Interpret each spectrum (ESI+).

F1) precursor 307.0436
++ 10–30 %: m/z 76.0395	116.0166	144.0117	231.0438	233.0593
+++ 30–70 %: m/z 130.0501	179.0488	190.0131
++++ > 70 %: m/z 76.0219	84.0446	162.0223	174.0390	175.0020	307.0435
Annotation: Losses from the precursor: C5H8O4 to 175.0020. Fragments with one fitting formula: 130.0501 C5H8NO3+, 84.0446 C4H6NO+, 76.0395 C2H6NO2+. Often a marker: 84.0446 (glutamate or glutamine fragment); isomers are possible. It comes off at 17 s.

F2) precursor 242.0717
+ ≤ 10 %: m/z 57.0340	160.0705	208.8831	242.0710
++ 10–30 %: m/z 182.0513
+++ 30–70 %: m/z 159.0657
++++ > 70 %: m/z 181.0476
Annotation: Likely triacetin, CC(=O)OCC(COC(C)=O)OC(C)=O (C9H14O6, [M+Na]+). Class: Glycerolipids. The selected precursor is its M+1 isotope peak. It comes off at 4 s.

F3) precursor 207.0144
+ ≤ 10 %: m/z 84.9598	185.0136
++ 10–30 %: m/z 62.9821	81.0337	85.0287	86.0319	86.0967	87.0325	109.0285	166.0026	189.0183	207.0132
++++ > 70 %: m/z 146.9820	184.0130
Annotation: Best ion formula, uncertain: C5H9KN2NaO3+. This ion alone may not settle the call. It comes off at 15 s.

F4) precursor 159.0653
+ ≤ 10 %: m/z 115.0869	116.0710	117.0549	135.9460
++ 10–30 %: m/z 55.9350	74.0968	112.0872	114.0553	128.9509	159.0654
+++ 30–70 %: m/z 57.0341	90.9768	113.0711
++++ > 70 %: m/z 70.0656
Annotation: Fragments with one fitting formula: 117.0549 C5H9O3+, 114.0553 C5H8NO2+, 113.0711 C5H9N2O+, 57.0341 C3H5O+. It comes off at 13 s.

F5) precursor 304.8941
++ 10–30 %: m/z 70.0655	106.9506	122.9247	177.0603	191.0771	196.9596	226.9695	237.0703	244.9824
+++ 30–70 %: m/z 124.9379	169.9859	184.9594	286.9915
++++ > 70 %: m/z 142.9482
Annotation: Reads as inorganic or metal-containing ion. It comes off at 13 s.

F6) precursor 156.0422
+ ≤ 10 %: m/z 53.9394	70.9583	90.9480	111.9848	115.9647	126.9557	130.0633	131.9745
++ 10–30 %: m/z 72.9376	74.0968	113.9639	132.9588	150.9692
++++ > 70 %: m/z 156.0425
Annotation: Reads as inorganic or metal-containing ion. This scan alone may not settle the call. It comes off at 3 s.

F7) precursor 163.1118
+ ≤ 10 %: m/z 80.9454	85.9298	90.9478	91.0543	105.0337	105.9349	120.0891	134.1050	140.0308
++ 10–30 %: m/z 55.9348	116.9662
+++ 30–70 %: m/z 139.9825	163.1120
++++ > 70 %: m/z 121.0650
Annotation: Likely formula C11H14O ([M+H]+, ion C11H15O+). It comes off at 3 s.
Ranked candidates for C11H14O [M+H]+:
  44% 4'-Isopropylacetophenone, CC(=O)c1ccc(C(C)C)cc1
  56% other
Annotated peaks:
  163.1120 precursor
  121.0650 C8H9O+ (loss of C3H6)
  105.0337 C7H5O+ (loss of C4H10)
  91.0543 C7H7+ (loss of C4H8O)

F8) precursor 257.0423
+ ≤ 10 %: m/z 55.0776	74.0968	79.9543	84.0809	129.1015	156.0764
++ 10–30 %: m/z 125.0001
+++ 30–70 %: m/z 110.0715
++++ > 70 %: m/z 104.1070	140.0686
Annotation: Best ion formula, uncertain: C7H14O8P+. This ion alone may not settle the call. Much of the strong signal is not assigned to this ion. It comes off at 12 s.

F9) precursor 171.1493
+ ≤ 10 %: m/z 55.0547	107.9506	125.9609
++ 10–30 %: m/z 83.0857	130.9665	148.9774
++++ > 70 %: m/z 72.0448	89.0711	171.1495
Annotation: Likely formula C9H18N2O ([M+H]+, ion C9H19N2O+). It comes off at 3 s.
Ranked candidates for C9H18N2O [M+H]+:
  25% 3-Cyclohexyl-1,1-dimethylurea, CN(C)C(=O)NC1CCCCC1
  75% other
Annotated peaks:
  171.1495 precursor
  89.0711 C3H9N2O+ (loss of C6H10)
  83.0857 C6H11+ (loss of C3H8N2O)
  72.0448 C3H6NO+ (loss of C6H13N)
  55.0547 C4H7+ (loss of C5H12N2O)

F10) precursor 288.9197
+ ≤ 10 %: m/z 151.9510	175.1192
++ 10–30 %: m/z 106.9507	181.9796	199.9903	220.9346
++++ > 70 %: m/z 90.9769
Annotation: Reads as inorganic or metal-containing ion. It comes off at 13 s.

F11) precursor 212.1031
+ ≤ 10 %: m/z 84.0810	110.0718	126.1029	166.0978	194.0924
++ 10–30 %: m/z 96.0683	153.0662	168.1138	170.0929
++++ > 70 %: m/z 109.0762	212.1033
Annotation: Likely N-Acetyl-3-methylhistidine, CC(=O)NC(Cc1cncn1C)C(=O)O (C9H13N3O3, [M+H]+). Class: Carboxylic acids and derivatives. It comes off at 14 s.
Ranked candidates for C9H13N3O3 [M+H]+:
  71% N-Acetyl-3-methylhistidine, CC(=O)NC(Cc1cncn1C)C(=O)O
  7% N-Acetyl-1-methyl-histidine, CC(=O)NC(Cc1cn(C)cn1)C(=O)O
  22% other
Annotated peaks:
  212.1033 precursor
  194.0924 C9H12N3O2+ (loss of H2O)
  170.0929 C7H12N3O2+ (loss of C2H2O)
  168.1138 C8H14N3O+ (loss of CO2)
  166.0978 C8H12N3O+ (loss of CH2O2)
  153.0662 C7H9N2O2+ (loss of C2H5NO)
  126.1029 C6H12N3+ (loss of C3H2O3)
  110.0718 C5H8N3+ histidine immonium
  109.0762 C6H9N2+ (loss of C3H5NO3)
  84.0810 C5H10N+ (loss of C4H4N2O3)

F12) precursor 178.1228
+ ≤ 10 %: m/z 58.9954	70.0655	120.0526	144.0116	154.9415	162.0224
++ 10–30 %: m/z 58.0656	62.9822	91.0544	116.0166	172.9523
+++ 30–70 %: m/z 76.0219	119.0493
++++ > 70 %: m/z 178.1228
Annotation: Likely formula C11H15NO ([M+H]+, ion C11H16NO+). It comes off at 15 s.

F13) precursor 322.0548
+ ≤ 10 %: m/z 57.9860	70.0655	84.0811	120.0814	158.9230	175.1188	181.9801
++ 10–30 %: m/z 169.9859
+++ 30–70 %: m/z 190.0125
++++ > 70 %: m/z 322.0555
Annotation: Best ion formula, uncertain: C10H13KN5O5+. This ion alone may not settle the call. It comes off at 17 s.
Annotated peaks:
  322.0555 precursor
  190.0125 C5H5KN5O+ (loss of C5H8O4)
  120.0814 C8H10N+
  84.0811 C5H10N+
  70.0655 C4H8N+

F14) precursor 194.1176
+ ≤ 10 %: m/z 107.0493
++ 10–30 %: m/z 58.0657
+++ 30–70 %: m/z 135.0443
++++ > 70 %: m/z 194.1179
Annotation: [M]+ of C11H16NO2; best candidate, uncertain: (4-carboxyphenyl)methyl-trimethylazanium, C[N+](C)(C)Cc1ccc(C(=O)O)cc1. It comes off at 3 s.
Ranked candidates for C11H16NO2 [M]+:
  58% (4-carboxyphenyl)methyl-trimethylazanium, C[N+](C)(C)Cc1ccc(C(=O)O)cc1
  6% (3-carboxyphenyl)methyl-trimethylazanium, C[N+](C)(C)Cc1cccc(C(=O)O)c1
  36% other
Annotated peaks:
  194.1179 precursor
  135.0443 C8H7O2+ (loss of C3H9N)
  107.0493 C7H7O+ (loss of C4H9NO)
  58.0657 C3H8N+ (loss of C8H8O2)

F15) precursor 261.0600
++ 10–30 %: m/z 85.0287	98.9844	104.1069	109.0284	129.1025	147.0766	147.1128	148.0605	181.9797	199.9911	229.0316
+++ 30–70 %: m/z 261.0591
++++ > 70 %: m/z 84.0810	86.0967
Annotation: Losses from the precursor: C6H8O6 to 85.0287. Fragments with one fitting formula: 109.0284 C6H5O2+, 85.0287 C4H5O2+. It comes off at 18 s.

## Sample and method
Source: Mus musculus
Mass spectrometer: Q Exactive
Study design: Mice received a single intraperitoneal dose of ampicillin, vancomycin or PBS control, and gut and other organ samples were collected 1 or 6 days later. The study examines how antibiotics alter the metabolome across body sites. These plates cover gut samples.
Extract: methanol-water (1:1)
Method: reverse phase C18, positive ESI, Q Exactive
Study: ABX 3D Mouse Plates 1-16
